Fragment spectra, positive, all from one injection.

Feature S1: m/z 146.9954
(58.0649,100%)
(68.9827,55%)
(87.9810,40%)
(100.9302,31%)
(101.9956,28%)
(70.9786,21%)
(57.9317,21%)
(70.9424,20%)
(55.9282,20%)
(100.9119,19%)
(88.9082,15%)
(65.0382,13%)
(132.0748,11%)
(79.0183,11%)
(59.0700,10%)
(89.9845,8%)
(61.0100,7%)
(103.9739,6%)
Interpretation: Reads as inorganic or metal-containing ion. A better scan would help confirm this. RT 0.7 min.

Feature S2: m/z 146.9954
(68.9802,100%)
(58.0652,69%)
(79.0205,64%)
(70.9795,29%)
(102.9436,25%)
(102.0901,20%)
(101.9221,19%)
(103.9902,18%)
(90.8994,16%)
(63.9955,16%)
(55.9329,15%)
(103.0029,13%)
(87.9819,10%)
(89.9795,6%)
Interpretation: Reads as inorganic or metal-containing ion. A better scan would help confirm this. RT 0.7 min.

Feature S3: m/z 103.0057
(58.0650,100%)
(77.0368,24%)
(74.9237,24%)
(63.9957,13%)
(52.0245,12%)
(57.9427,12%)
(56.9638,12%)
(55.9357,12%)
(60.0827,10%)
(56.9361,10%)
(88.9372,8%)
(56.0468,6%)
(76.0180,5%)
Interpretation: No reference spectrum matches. No confident formula. Mass differences fit C2H6O to 56.9638. RT 0.7 min.

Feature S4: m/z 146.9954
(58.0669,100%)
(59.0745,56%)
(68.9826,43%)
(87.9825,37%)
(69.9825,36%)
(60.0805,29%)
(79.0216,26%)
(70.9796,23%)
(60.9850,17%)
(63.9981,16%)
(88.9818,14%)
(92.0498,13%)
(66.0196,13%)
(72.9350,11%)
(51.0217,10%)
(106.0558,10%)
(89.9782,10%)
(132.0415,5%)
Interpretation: Reads as inorganic or metal-containing ion. A better scan would help confirm this. RT 0.7 min.

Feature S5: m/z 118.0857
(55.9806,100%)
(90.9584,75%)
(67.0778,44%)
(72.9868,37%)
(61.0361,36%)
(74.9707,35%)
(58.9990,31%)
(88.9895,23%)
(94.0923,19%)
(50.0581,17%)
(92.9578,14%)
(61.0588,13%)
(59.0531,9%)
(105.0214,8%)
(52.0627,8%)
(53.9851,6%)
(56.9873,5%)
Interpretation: Best ion formula, uncertain: C5H12NO2+. Much of the strong signal is not assigned to this ion. RT 0.7 min.

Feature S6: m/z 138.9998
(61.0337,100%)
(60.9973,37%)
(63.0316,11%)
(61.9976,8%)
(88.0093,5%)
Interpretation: Reads as inorganic or metal-containing ion. A better scan would help confirm this. RT 0.7 min.

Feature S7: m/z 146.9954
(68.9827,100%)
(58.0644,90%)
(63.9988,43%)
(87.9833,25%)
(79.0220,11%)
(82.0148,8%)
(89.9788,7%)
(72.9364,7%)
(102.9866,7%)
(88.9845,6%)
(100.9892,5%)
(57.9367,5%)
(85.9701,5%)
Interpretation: Reads as inorganic or metal-containing ion. A better scan would help confirm this. RT 0.7 min.

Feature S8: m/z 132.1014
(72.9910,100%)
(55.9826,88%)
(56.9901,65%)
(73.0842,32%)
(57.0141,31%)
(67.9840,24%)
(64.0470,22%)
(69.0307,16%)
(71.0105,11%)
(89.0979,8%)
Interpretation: The ion is C6H14NO2+. Much of the strong signal is not assigned to this ion. RT 0.7 min.

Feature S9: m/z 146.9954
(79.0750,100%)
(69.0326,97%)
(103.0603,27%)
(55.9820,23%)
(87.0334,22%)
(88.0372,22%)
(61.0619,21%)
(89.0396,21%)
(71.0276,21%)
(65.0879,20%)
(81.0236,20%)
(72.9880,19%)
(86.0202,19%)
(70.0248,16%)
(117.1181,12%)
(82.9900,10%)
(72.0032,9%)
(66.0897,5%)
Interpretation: Best ion formula, uncertain: C4H4ClN2O2+. A better scan would help confirm this. Much of the strong signal is not assigned to this ion. RT 0.7 min.

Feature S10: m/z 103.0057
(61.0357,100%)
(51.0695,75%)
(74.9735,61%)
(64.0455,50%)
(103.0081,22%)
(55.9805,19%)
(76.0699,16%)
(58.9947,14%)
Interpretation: Reads as inorganic or metal-containing ion. A better scan would help confirm this. RT 0.7 min.

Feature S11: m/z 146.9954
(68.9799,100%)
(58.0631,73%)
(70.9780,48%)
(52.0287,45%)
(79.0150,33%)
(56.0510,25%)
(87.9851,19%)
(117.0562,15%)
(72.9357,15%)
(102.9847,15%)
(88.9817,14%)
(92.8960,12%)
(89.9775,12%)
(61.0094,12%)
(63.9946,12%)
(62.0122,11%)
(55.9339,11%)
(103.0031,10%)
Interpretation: Reads as inorganic or metal-containing ion. A better scan would help confirm this. RT 0.7 min.

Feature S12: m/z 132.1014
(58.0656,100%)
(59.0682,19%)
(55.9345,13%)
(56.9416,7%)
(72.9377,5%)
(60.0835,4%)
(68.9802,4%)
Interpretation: The ion is C6H14NO2+. A better scan would help confirm this. RT 0.7 min.

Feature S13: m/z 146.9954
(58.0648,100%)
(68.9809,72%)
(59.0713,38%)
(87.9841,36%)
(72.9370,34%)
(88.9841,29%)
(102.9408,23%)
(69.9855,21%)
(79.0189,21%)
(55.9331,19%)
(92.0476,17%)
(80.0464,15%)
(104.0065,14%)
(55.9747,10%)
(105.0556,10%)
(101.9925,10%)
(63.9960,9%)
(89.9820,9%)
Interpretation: Reads as inorganic or metal-containing ion. A better scan would help confirm this. RT 0.7 min.

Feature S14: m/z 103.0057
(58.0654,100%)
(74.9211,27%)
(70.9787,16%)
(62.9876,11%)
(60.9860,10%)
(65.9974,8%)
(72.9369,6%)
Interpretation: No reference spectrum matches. No confident formula. Mass differences fit CH4O to 70.9787. RT 0.7 min.

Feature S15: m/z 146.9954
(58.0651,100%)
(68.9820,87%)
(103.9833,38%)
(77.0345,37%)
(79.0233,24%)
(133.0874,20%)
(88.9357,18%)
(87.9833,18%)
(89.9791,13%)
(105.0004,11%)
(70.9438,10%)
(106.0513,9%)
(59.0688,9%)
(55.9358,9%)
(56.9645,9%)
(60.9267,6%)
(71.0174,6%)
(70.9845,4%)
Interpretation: Reads as inorganic or metal-containing ion. A better scan would help confirm this. RT 0.7 min.

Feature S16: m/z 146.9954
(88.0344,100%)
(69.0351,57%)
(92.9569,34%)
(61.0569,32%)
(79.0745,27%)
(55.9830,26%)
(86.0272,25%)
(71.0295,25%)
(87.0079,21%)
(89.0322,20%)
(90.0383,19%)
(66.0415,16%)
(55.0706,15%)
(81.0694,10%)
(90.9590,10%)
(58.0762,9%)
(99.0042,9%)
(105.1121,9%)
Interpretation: Best ion formula, uncertain: C4H4ClN2O2+. A better scan would help confirm this. Much of the strong signal is not assigned to this ion. RT 0.7 min.

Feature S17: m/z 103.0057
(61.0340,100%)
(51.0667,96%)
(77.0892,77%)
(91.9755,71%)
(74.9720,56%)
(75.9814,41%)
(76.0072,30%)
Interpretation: Reads as inorganic or metal-containing ion. A better scan would help confirm this. RT 0.7 min.

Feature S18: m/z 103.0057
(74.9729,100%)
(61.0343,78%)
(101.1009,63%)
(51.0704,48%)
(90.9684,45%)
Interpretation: Reads as inorganic or metal-containing ion. A better scan would help confirm this. RT 0.7 min.

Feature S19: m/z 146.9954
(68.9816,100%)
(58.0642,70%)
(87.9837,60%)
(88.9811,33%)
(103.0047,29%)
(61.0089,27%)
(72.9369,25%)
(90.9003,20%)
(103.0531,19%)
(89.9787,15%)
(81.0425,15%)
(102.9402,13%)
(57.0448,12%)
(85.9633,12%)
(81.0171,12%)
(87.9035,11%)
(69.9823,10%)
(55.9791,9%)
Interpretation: Reads as inorganic or metal-containing ion. A better scan would help confirm this. RT 0.7 min.

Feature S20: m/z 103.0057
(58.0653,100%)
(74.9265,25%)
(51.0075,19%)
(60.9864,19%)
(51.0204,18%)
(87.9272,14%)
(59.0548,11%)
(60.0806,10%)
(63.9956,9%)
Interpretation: Reads as inorganic or metal-containing ion. A better scan would help confirm this. RT 0.7 min.

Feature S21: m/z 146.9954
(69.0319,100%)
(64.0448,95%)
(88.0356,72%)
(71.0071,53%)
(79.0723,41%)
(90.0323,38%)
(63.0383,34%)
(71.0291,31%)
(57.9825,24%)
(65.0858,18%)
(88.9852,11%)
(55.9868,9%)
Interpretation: Best ion formula, uncertain: C4H4ClN2O2+. A better scan would help confirm this. Much of the strong signal is not assigned to this ion. RT 0.7 min.

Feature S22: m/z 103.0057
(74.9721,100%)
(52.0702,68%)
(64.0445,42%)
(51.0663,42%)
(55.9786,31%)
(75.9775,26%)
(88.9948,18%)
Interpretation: Reads as inorganic or metal-containing ion. A better scan would help confirm this. RT 0.8 min.

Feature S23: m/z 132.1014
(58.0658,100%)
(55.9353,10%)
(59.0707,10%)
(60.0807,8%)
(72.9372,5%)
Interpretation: Likely formula C6H13NO2 ([M+H]+, ion C6H14NO2+). RT 0.8 min.

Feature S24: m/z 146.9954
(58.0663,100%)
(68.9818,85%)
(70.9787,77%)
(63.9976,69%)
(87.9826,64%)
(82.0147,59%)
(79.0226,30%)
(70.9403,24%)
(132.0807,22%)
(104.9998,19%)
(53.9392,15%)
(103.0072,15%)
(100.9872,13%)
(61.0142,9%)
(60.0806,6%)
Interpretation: Reads as inorganic or metal-containing ion. A better scan would help confirm this. RT 0.8 min.

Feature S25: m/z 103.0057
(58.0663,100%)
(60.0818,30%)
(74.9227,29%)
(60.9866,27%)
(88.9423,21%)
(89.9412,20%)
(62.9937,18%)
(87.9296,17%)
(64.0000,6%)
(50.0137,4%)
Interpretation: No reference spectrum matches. No confident formula. RT 0.8 min.

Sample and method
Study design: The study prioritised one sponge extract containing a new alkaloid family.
Run details: method: UPLC-QTOF MS/MS, Agilent 6545; run type: standard
Data set: Marine Specimens Lab
